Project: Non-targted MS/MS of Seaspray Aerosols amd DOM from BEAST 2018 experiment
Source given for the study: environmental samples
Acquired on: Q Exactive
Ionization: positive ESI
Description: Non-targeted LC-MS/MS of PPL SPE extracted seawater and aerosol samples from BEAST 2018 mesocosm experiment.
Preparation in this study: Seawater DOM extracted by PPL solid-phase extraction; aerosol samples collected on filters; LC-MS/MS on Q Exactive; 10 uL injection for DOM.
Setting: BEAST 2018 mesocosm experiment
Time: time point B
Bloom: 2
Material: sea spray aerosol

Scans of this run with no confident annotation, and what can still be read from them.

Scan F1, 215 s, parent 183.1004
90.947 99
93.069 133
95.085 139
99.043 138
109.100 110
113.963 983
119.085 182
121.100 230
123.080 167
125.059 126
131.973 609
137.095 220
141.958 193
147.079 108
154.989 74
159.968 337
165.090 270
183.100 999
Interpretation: Tentative composition C10H15O3+. This scan alone may not settle the call.

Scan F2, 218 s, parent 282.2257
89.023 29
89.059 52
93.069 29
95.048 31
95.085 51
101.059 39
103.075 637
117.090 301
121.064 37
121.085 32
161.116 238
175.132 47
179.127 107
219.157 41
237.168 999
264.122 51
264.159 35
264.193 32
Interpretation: Likely formula C13H28O5 ([M+NH4]+, ion C13H32NO5+). (p = 0.75).
Peak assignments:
- 89.059 C4H9O2+ (loss of C9H23NO3)
- 95.085 C7H11+ (loss of C6H21NO5)
- 103.075 C5H11O2+ (loss of C8H21NO3)
- 117.090 C6H13O2+ (loss of C7H19NO3)
- 179.127 C8H19O4+ (loss of C5H13NO)
- 219.157 C11H23O4+ (loss of C2H9NO)
- 237.168 C11H25O5+ (loss of C2H7N)

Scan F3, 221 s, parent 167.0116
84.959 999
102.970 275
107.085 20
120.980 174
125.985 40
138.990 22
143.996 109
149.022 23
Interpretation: Reads as inorganic or metal-containing ion. (p = 0.80)

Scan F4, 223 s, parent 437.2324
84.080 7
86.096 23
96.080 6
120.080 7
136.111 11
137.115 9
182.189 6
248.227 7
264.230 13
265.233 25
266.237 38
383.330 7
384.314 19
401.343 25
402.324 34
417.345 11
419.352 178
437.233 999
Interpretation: Small ions: 136.111 C9H14N+, 86.096 C5H12N+.

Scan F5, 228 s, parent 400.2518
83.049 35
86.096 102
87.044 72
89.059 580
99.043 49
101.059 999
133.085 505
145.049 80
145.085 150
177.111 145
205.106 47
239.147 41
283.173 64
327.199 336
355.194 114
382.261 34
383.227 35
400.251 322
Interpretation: Likely formula C17H34O9 ([M+NH4]+, ion C17H38NO9+). (p = 0.79).
Chance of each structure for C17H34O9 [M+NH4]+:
- CCOC(=O)CCOCCOCCOCCOCCOCCOCCO: 0.24
- OCCOCCOCCOCCOCCOCCOCCOCC1CO1: 0.11
- something else: 0.65
Peak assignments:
- 87.044 C4H7O2+
- 89.059 C4H9O2+
- 99.043 C5H7O2+
- 101.059 C5H9O2+
- 133.085 C6H13O3+
- 145.049 C6H9O4+
- 145.085 C7H13O3+
- 177.111 C8H17O4+
- 205.106 C9H17O5+ (loss of C8H21NO4)
- 239.147 C10H23O6+ (loss of C7H15NO3)
- 283.173 C12H27O7+ (loss of C5H11NO2)
- 327.199 C14H31O8+ (loss of C3H7NO)
- 355.194 C15H31O9+ (loss of C2H7N)
- 400.251 C17H38NO9+ precursor

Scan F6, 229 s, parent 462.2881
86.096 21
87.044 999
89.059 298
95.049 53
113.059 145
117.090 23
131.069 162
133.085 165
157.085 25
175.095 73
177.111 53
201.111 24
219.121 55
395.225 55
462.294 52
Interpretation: Likely formula C19H40O11 ([M+NH4]+, ion C19H44NO11+). Likely class: Organooxygen compounds. (p = 0.75).
Chance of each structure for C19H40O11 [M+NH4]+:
- COC(O)COCCOCCOCCOCCOCCOCCOCCOCCO: 0.18
- OCCOCCOCCOCCOCCOCCOCCOCCOCCOCO: 0.05
- something else: 0.77
Peak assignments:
- 87.044 C4H7O2+
- 89.059 C4H9O2+
- 95.049 C6H7O+
- 113.059 C6H9O2+
- 131.069 C6H11O3+
- 133.085 C6H13O3+
- 175.095 C8H15O4+
- 177.111 C8H17O4+
- 219.121 C10H19O5+
- 395.225 C18H35O9+ (loss of CH9NO2)

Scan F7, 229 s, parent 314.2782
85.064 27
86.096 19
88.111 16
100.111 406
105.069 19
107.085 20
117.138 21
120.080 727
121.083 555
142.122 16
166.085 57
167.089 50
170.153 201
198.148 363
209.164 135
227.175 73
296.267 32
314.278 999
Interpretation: Tentative formulas, best first: C17H36N3O2+ (85% of fragment height). Top candidate: [M+H]+ of C17H35N3O2. Assuming C17H36N3O2+: fragments: 296.267 C17H34N3O+, 227.175 C12H23N2O2+, 198.148 C11H20NO2+, 170.153 C10H20NO+, 166.085 C9H12NO2+, 120.080 C8H10N+, 100.111 C6H14N+.

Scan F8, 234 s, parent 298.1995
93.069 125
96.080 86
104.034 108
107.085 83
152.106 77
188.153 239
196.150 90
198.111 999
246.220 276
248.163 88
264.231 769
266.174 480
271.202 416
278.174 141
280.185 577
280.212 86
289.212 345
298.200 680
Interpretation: Tentative composition C16H28NO4+.

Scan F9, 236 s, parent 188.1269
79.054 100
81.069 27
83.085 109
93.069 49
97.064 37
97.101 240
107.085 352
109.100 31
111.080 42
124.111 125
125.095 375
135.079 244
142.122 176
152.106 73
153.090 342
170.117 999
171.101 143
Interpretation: Tentatively 9-amino-9-oxononanoic acid, NC(=O)CCCCCCCC(=O)O (C9H17NO3, [M+H]+). (p = 0.53).
Chance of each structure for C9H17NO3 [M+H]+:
- 9-amino-9-oxononanoic acid, NC(=O)CCCCCCCC(=O)O: 0.53
- 8-amino-7-oxononanoic acid, CC(N)C(=O)CCCCCC(=O)O: 0.07
- 8-amino-2-methyl-8-oxooctanoic acid, CC(CCCCCC(N)=O)C(=O)O: 0.05
- something else: 0.35
Peak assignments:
- 79.054 C6H7+ (loss of C3H11NO3)
- 83.085 C6H11+ (loss of C3H7NO3)
- 93.069 C7H9+ (loss of C2H9NO3)
- 97.101 C7H13+ (loss of C2H5NO3)
- 107.085 C8H11+ (loss of CH7NO3)
- 111.080 C7H11O+ (loss of C2H7NO2)
- 124.111 C8H14N+ (loss of CH2O2 + H2O)
- 125.095 C8H13O+ (loss of CH5NO2)
- 135.079 C9H11O+ (loss of 2 H2O + NH3)
- 142.122 C8H16NO+ (loss of CH2O2)
- 152.106 C9H14NO+ (loss of 2 H2O)
- 153.090 C9H13O2+ (loss of H2O + NH3)
- 170.117 C9H16NO2+ (loss of H2O)
- 171.101 C9H15O3+ (loss of NH3)

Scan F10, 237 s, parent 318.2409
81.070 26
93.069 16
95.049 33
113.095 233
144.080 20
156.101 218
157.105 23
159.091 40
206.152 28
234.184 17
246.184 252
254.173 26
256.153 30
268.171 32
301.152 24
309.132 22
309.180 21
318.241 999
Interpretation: Tentative composition C20H32NO2+. (p = 0.70).
Peak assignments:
- 81.070 C6H9+
- 93.069 C7H9+
- 95.049 C6H7O+
- 113.095 C7H13O+
- 144.080 C10H10N+ (loss of C10H22O2)
- 156.101 C8H14NO2+ (loss of C12H18)
- 206.152 C13H20NO+ (loss of C7H12O)
- 234.184 C15H24NO+ (loss of C5H8O)
- 246.184 C16H24NO+ (loss of C4H8O)
- 318.241 C20H32NO2+ precursor

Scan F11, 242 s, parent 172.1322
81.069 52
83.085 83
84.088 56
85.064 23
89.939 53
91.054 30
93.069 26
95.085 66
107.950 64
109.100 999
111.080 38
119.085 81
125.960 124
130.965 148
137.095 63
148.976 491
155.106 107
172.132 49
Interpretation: Likely formula C9H14O2 ([M+NH4]+, ion C9H18NO2+). (p = 0.86).
Peak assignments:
- 81.069 C6H9+ (loss of C3H9NO2)
- 83.085 C6H11+ (loss of C3H7NO2)
- 95.085 C7H11+ (loss of C2H7NO2)
- 109.100 C8H13+ (loss of CH5NO2)
- 119.085 C9H11+ (loss of 2 H2O + NH3)
- 137.095 C9H13O+ (loss of H2O + NH3)
- 155.106 C9H15O2+ (loss of NH3)
- 172.132 C9H18NO2+ precursor

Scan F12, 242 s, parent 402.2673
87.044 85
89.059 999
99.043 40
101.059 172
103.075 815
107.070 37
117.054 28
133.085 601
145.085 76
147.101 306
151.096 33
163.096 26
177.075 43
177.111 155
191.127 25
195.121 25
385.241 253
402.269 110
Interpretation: [M+NH4]+ of C17H36O9, probably COCCOCCOCCOCCOCCOCCOCCOCCO. (p = 0.75).
Chance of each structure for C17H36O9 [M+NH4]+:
- COCCOCCOCCOCCOCCOCCOCCOCCO: 0.75
- something else: 0.25
Peak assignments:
- 87.044 C4H7O2+
- 89.059 C4H9O2+
- 99.043 C5H7O2+
- 101.059 C5H9O2+
- 103.075 C5H11O2+
- 133.085 C6H13O3+
- 145.085 C7H13O3+
- 147.101 C7H15O3+
- 177.075 C7H13O5+
- 177.111 C8H17O4+
- 385.241 C17H37O9+ (loss of NH3)
- 402.269 C17H40NO9+ precursor

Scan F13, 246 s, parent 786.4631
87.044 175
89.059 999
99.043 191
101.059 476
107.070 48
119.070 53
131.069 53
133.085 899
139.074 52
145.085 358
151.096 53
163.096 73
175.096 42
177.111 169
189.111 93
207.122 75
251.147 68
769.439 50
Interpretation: Small ions: 163.096 C7H15O4+, 145.085 C7H13O3+, 133.085 C6H13O3+, 131.069 C6H11O3+, 119.070 C5H11O3+, 101.059 C5H9O2+, 99.043 C5H7O2+, 89.059 C4H9O2+, 87.044 C4H7O2+. Possible markers: 133.085 (polyethylene glycol unit), 89.059 (polyethylene glycol unit).

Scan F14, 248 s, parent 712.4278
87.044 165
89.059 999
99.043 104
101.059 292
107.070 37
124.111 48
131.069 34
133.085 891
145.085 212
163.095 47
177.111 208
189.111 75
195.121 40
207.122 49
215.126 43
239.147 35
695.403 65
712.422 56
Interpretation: Small ions: 145.085 C7H13O3+, 133.085 C6H13O3+, 101.059 C5H9O2+, 99.043 C5H7O2+, 89.059 C4H9O2+, 87.044 C4H7O2+. Possible markers: 133.085 (polyethylene glycol unit), 89.059 (polyethylene glycol unit).

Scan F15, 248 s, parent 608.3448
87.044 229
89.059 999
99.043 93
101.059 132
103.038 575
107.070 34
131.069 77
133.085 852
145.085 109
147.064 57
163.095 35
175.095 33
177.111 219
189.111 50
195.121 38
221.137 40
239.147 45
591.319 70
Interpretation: Tentative composition C25H54NO15+. This spectrum alone may not be enough to confirm it. (p = 0.56).
Chance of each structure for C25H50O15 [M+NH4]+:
- OCCOCCOCCOCCOCCOCCOCCOCCOCCOCCOC1OCC(O)C(O)C1O (in silico): 0.07
- OCCOCCOCCOCCOCCOCCOCCOCCOCCOCCOC1OC(CO)C(O)C1O (in silico): 0.03
- something else: 0.90
Peak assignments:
- 87.044 C4H7O2+
- 89.059 C4H9O2+
- 99.043 C5H7O2+
- 101.059 C5H9O2+
- 103.038 C4H7O3+
- 131.069 C6H11O3+
- 133.085 C6H13O3+
- 145.085 C7H13O3+
- 147.064 C6H11O4+
- 177.111 C8H17O4+
- 189.111 C9H17O4+
- 239.147 C10H23O6+
- 591.319 C25H51O15+ (loss of NH3)

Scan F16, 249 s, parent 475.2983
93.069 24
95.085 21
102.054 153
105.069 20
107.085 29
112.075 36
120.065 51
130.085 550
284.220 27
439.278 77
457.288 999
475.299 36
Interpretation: Tentative composition C23H43N2O8+. (p = 0.64).
Peak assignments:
- 102.054 C4H8NO2+
- 120.065 C4H10NO3+
- 130.085 C6H12NO2+
- 439.278 C23H39N2O6+ (loss of 2 H2O)
- 457.288 C23H41N2O7+ (loss of H2O)
- 475.299 C23H43N2O8+ precursor

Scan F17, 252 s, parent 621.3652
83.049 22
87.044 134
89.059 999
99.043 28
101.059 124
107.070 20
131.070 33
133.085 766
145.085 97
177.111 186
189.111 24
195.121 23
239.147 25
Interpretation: Tentative composition C27H57O15+. (p = 0.89).
Peak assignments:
- 87.044 C4H7O2+
- 89.059 C4H9O2+
- 101.059 C5H9O2+
- 133.085 C6H13O3+
- 145.085 C7H13O3+
- 177.111 C8H17O4+

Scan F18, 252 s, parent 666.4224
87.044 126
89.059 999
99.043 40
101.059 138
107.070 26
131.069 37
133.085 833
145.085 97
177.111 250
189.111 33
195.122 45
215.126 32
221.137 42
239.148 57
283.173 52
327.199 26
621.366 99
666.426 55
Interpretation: Likely formula C29H60O15 ([M+NH4]+, ion C29H64NO15+). Likely class: Organooxygen compounds. (p = 0.81).
Chance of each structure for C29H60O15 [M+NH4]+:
- COCCOCCOCCOCCOCCOCCOCCOCCOCCOCCOCCOCCOCCOCCO: 0.16
- OCCOCCOCCOCCOCCOCCOCCCOCCOCCOCCOCCOCCOCCOCCO (in silico): 0.06
- something else: 0.78
Peak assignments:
- 87.044 C4H7O2+
- 89.059 C4H9O2+
- 101.059 C5H9O2+
- 133.085 C6H13O3+
- 145.085 C7H13O3+
- 177.111 C8H17O4+
- 195.122 C8H19O5+
- 221.137 C10H21O5+
- 239.148 C10H23O6+
- 283.173 C12H27O7+
- 621.366 C27H57O15+ (loss of C2H7N)
- 666.426 C29H64NO15+ precursor

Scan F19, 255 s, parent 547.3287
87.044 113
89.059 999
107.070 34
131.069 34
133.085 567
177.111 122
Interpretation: [M+H]+ of C24H50O13, probably dodecaethylene glycol, OCCOCCOCCOCCOCCOCCOCCOCCOCCOCCOCCOCCO. Likely class: Organooxygen compounds. (p = 0.84).
Chance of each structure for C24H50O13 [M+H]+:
- dodecaethylene glycol, OCCOCCOCCOCCOCCOCCOCCOCCOCCOCCOCCOCCO: 0.84
- something else: 0.16
Peak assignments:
- 87.044 C4H7O2+
- 89.059 C4H9O2+
- 133.085 C6H13O3+
- 177.111 C8H17O4+

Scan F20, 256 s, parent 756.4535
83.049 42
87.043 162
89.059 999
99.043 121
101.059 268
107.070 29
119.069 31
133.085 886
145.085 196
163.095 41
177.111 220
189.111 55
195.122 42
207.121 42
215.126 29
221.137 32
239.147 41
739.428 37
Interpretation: Small ions: 145.085 C7H13O3+, 133.085 C6H13O3+, 101.059 C5H9O2+, 99.043 C5H7O2+, 89.059 C4H9O2+, 87.043 C4H7O2+. Possible markers: 133.085 (polyethylene glycol unit), 89.059 (polyethylene glycol unit).

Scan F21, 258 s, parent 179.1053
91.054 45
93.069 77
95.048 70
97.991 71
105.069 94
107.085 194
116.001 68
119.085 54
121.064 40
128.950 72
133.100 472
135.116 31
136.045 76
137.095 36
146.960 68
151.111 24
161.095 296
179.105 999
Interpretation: Likely formula C11H14O2 ([M+H]+, ion C11H15O2+). (p = 0.75).
Chance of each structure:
- Loliolide, CC1(C)CC(O)CC2(C)OC(=O)C=C12 as [M+H-H2O]+: 0.19
- 4a,7-dimethyl-6,8a-dihydro-5H-chromen-2-one, CC1=CC2OC(=O)C=CC2(C)CC1 as [M+H]+: 0.04
- something else: 0.77
Peak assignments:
- 91.054 C7H7+ (loss of C4H8O2)
- 93.069 C7H9+ (loss of C4H6O2)
- 95.048 C6H7O+ (loss of C5H8O)
- 105.069 C8H9+ (loss of C3H6O2)
- 107.085 C8H11+ (loss of C3H4O2)
- 119.085 C9H11+ (loss of C2H4O2)
- 121.064 C8H9O+ (loss of C3H6O)
- 133.100 C10H13+ (loss of CH2O2)
- 135.116 C10H15+ (loss of CO2)
- 137.095 C9H13O+ (loss of C2H2O)
- 151.111 C10H15O+ (loss of CO)
- 161.095 C11H13O+ (loss of H2O)
- 179.105 C11H15O2+ precursor

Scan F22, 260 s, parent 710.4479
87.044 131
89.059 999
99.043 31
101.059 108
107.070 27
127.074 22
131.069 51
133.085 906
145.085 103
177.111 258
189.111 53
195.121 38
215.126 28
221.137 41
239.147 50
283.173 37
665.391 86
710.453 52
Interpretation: Likely formula C31H64O16 ([M+NH4]+, ion C31H68NO16+). Likely class: Organooxygen compounds. (p = 0.84).
Chance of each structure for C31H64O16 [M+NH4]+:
- COCCOCCOCCOCCOCCOCCOCCOCCOCCOCCOCCOCCOCCOCCOCCO: 0.15
- OCCOCCOCCOCCOCCOCCOCCCOCCOCCOCCOCCOCCOCCOCCOCCO (in silico): 0.03
- CC(COCCOCCOCCOCCOCCOCCOCCO)OCCOCCOCCOCCOCCOCCOCCO (in silico): 0.03
- OCCOCCOCCOCCOCCOCCOCCOCCCOCCOCCOCCOCCOCCOCCOCCO (in silico): 0.03
- something else: 0.76
Peak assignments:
- 87.044 C4H7O2+
- 89.059 C4H9O2+
- 101.059 C5H9O2+
- 131.069 C6H11O3+
- 133.085 C6H13O3+
- 145.085 C7H13O3+
- 177.111 C8H17O4+
- 189.111 C9H17O4+
- 221.137 C10H21O5+
- 239.147 C10H23O6+
- 665.391 C29H61O16+ (loss of C2H7N)
- 710.453 C31H68NO16+ precursor

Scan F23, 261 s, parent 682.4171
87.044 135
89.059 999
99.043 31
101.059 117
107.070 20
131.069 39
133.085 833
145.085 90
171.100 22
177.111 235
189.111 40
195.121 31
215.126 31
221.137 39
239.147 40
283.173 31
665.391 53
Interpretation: Likely formula C29H60O16 ([M+NH4]+, ion C29H64NO16+). (p = 0.79).
Chance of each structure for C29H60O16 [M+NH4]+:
- OCCOCCOCCOCCOCCOCCOCCOCC(O)COCCOCCOCCOCCOCCOCCO (in silico): 0.09
- COC(O)COCCOCCOCCOCCOCCOCCOCCOCCOCCOCCOCCOCCOCCO: 0.05
- OCCOCCOCCOCCOCCOCCOCC(O)CC(O)COCCOCCOCCOCCOCCOCCO (in silico): 0.03
- something else: 0.83
Peak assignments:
- 87.044 C4H7O2+
- 89.059 C4H9O2+
- 101.059 C5H9O2+
- 133.085 C6H13O3+
- 145.085 C7H13O3+
- 177.111 C8H17O4+
- 239.147 C10H23O6+
- 665.391 C29H61O16+ (loss of NH3)

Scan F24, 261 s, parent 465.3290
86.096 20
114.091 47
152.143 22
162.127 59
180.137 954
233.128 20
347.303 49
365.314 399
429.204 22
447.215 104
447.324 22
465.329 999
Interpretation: Tentative formulas, best first: C26H45N2O5+ (78% of fragment height). Assuming C26H45N2O5+: fragments: 365.314 C22H41N2O2+, 347.303 C22H39N2O+, 180.137 C11H18NO+, 162.127 C11H16N+, 114.091 C6H12NO+.

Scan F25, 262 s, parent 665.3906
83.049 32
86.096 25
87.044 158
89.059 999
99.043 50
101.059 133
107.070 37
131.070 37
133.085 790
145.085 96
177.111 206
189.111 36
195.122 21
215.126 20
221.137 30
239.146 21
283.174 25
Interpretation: Tentative composition C29H61O16+. (p = 0.56).
Chance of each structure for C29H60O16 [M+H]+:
- OCCOCCOCCOCCOCCOCCOCCOCC(O)COCCOCCOCCOCCOCCOCCO (in silico): 0.05
- OCCOCCOCCOCCOCCOCCOCCOCCOCCOCCOCCOCCOCCOCC(O)CO (in silico): 0.03
- OCCOCCOCCOCCOCCOCCOCCOCOCCOCCOCCOCCOCCOCCOCCO (in silico): 0.03
- something else: 0.89
Peak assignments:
- 87.044 C4H7O2+
- 89.059 C4H9O2+
- 99.043 C5H7O2+
- 101.059 C5H9O2+
- 133.085 C6H13O3+
- 145.085 C7H13O3+
- 177.111 C8H17O4+
